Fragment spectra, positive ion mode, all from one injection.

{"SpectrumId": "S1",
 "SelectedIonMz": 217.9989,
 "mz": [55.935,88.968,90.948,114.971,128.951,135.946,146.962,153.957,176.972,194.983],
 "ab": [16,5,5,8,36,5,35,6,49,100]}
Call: Reads as inorganic or metal-containing ion. RT 234 s.

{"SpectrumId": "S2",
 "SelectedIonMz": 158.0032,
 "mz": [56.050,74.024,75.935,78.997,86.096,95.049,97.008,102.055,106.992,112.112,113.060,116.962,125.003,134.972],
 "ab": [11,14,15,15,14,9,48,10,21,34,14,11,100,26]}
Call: No confident match or formula. RT 226 s.

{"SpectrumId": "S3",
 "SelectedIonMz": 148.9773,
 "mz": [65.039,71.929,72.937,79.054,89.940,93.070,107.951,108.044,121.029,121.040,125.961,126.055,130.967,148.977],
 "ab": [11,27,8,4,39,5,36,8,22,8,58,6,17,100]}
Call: Reads as inorganic or metal-containing ion. RT 231 s.

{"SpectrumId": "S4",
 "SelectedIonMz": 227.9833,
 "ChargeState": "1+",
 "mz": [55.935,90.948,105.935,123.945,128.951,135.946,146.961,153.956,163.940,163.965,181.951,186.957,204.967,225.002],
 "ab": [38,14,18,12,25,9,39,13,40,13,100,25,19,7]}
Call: Reads as inorganic or metal-containing ion. RT 230 s.

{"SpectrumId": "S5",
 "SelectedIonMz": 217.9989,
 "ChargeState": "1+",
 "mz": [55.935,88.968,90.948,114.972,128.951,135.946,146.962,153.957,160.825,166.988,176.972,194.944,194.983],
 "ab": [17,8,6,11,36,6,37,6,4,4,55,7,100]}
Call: Reads as inorganic or metal-containing ion. RT 228 s.

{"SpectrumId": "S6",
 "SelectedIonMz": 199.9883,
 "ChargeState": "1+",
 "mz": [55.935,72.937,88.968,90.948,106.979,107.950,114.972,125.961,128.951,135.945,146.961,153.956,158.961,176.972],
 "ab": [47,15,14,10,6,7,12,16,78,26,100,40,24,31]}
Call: Reads as inorganic or metal-containing ion. RT 236 s.

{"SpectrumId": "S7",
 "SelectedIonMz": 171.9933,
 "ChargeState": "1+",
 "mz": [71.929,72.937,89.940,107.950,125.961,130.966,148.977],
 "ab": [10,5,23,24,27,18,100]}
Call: Reads as inorganic or metal-containing ion. RT 232 s.

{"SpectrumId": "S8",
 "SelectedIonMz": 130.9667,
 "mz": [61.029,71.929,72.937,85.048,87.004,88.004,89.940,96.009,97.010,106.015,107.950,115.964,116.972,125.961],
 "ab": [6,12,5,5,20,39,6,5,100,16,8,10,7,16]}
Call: Probably not a sample metabolite as such: iron adduct ion, FeC2H5NO2+. RT 225 s.

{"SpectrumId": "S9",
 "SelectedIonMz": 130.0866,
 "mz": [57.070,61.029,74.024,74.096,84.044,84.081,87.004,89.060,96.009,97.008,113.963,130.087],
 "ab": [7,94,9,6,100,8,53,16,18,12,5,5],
 "annotation": ["C4H9+ (C2H3NO2 lost)","C2H5O2+ (C4H7N lost)","C2H4NO2+ (C4H8 lost)","C4H12N+ (C2O2 lost)","C4H6NO+ (C2H6O lost)","C5H10N+ (CH2O2 lost)","","C4H9O2+ (C2H3N lost)","","","","C6H12NO2+ precursor"]}
Call: Likely formula C6H11NO2 ([M+H]+, ion C6H12NO2+). RT 227 s.

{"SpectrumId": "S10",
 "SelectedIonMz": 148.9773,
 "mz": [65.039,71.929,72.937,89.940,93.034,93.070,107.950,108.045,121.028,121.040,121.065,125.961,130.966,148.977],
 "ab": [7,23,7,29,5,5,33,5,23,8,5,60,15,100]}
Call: Reads as inorganic or metal-containing ion. RT 225 s.

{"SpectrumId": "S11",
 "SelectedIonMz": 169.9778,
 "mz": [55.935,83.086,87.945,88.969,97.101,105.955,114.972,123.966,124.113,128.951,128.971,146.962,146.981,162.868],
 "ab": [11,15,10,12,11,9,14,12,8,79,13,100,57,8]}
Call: Reads as inorganic or metal-containing ion. RT 227 s.

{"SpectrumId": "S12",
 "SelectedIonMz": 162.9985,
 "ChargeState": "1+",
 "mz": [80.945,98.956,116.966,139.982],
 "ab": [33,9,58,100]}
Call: Reads as inorganic or metal-containing ion. RT 233 s.

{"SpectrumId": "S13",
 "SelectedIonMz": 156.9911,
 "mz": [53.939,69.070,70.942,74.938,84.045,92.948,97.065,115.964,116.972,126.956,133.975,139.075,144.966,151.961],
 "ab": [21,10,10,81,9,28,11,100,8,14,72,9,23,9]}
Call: Reads as inorganic or metal-containing ion. RT 228 s.

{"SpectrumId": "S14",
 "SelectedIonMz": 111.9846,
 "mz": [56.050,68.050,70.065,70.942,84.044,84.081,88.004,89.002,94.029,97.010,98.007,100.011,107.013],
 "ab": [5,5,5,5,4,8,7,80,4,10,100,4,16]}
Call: Unknown. RT 233 s.

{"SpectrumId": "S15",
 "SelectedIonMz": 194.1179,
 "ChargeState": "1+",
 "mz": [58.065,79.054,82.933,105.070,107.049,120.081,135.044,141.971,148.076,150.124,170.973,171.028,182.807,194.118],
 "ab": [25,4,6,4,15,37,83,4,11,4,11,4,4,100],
 "annotation": ["C3H8N+","C6H7+","","C8H9+ (C3H7NO2 lost)","C7H7O+ (C4H9NO lost)","C8H10N+ (C3H6O2 lost)","C8H7O2+ (C3H9N lost)","","C9H10NO+ (C2H6O lost)","","","","","C11H16NO2+ precursor"]}
Call: [M]+ of C11H16NO2; best candidate, uncertain: (4-carboxyphenyl)methyl-trimethylazanium, C[N+](C)(C)Cc1ccc(C(=O)O)cc1. RT 235 s.
Possible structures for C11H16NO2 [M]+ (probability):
- (4-carboxyphenyl)methyl-trimethylazanium, C[N+](C)(C)Cc1ccc(C(=O)O)cc1: 0.52
- (3-carboxyphenyl)methyl-trimethylazanium, C[N+](C)(C)Cc1cccc(C(=O)O)c1: 0.06
- not listed: 0.42

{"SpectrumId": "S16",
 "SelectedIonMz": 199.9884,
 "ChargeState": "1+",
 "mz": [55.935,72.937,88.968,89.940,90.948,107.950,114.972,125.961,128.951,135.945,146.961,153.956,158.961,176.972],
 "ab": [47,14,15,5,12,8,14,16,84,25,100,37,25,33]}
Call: Reads as inorganic or metal-containing ion. RT 230 s.

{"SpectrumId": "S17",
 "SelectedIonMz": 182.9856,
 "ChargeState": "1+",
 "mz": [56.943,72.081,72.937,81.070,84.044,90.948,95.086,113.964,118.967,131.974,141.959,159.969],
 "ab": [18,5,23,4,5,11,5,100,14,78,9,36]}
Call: Reads as inorganic or metal-containing ion. RT 228 s.

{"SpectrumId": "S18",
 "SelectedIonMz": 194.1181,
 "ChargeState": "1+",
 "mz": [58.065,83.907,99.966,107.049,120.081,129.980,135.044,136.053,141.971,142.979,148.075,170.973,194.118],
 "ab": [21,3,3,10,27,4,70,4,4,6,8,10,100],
 "annotation": ["C3H8N+","","","C7H7O+ (C4H9NO lost)","C8H10N+ (C3H6O2 lost)","","C8H7O2+ (C3H9N lost)","","","","C9H10NO+ (C2H6O lost)","","C11H16NO2+ precursor"]}
Call: [M]+ of C11H16NO2; best candidate, uncertain: (4-carboxyphenyl)methyl-trimethylazanium, C[N+](C)(C)Cc1ccc(C(=O)O)cc1. RT 229 s.
Possible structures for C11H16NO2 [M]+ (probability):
- (4-carboxyphenyl)methyl-trimethylazanium, C[N+](C)(C)Cc1ccc(C(=O)O)cc1: 0.54
- (3-carboxyphenyl)methyl-trimethylazanium, C[N+](C)(C)Cc1cccc(C(=O)O)c1: 0.06
- not listed: 0.40

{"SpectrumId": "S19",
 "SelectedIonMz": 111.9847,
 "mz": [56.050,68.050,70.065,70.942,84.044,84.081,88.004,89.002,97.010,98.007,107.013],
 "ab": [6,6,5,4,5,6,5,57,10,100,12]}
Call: No confident match or formula. RT 227 s.

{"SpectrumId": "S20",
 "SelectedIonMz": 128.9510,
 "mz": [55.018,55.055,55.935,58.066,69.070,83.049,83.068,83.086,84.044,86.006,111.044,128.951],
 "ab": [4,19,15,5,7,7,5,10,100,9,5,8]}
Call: Ion formula probably C2H3Cl2O2+. The call may need more than this one scan. Some main peaks are unassigned, so the spectrum may be mixed. RT 225 s.

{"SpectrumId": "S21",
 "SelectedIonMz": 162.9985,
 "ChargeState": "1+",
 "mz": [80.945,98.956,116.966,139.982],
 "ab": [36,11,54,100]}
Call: Reads as inorganic or metal-containing ion. RT 227 s.

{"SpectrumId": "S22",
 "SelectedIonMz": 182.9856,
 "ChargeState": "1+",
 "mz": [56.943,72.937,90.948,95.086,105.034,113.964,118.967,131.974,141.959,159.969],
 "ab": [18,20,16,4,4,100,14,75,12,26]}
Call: Reads as inorganic or metal-containing ion. RT 234 s.

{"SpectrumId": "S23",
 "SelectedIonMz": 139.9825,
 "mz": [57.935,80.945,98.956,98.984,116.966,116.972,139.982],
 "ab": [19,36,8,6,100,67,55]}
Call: Reads as inorganic or metal-containing ion. This scan alone may not settle the call. RT 232 s.

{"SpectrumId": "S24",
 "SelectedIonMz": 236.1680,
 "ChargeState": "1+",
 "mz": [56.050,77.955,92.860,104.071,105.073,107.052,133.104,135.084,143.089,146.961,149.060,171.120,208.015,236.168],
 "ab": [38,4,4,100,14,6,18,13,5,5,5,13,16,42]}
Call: Formula candidates: C11H26NO2S+ (72% of fragment height). Top candidate: [M+H]+ of C11H25NO2S. If C11H26NO2S+: fragment formulas: 171.120 C10H19S+, 143.089 C8H15S+, 135.084 C6H15OS+, 133.104 C7H17S+, 107.052 C4H11OS+, 104.071 C4H10NO2+, 56.050 C3H6N+. RT 233 s.

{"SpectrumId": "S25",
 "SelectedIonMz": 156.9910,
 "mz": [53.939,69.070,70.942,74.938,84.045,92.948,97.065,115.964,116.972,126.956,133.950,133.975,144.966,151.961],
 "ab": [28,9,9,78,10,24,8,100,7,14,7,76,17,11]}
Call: Reads as inorganic or metal-containing ion. RT 235 s.

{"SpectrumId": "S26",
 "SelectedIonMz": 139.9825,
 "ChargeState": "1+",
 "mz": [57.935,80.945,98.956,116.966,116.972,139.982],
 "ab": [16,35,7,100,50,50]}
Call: Reads as inorganic or metal-containing ion. This scan alone may not settle the call. RT 226 s.

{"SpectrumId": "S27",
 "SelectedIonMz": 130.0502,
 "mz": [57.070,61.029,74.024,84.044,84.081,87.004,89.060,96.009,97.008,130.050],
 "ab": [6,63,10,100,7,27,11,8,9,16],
 "annotation": ["","C2H5O2+ (C3H3NO lost)","C2H4NO2+ (C3H4O lost)","C4H6NO+ (CH2O2 lost)","","","","","","C5H8NO3+ precursor"]}
Call: Likely formula C5H7NO3 ([M+H]+, ion C5H8NO3+). RT 227 s.
Possible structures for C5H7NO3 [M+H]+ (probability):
- Pyroglutamic acid, O=C1CCC(C(=O)O)N1: 0.19
- 2-amino-3-(oxiren-2-yl)propanoic acid, NC(CC1=CO1)C(=O)O: 0.04
- 4-Oxoproline, O=C1CNC(C(=O)O)C1: 0.04
- not listed: 0.73

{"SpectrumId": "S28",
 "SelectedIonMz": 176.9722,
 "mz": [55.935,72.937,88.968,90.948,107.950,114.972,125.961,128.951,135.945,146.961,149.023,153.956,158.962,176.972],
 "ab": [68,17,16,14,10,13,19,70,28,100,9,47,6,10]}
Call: Reads as inorganic or metal-containing ion. RT 232 s.

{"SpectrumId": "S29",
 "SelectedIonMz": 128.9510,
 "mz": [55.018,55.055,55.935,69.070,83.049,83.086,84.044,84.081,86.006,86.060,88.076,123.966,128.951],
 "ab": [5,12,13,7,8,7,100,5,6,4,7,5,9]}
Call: Ion formula probably C2H3Cl2O2+. The call may need more than this one scan. Some main peaks are unassigned, so the spectrum may be mixed. RT 231 s.

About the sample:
Mass spectrometer: Q Exactive
This injection: run type: blank
Title: P aeruginosa specialized metabolome
Tags: cystic fibrosis, pseudomonas
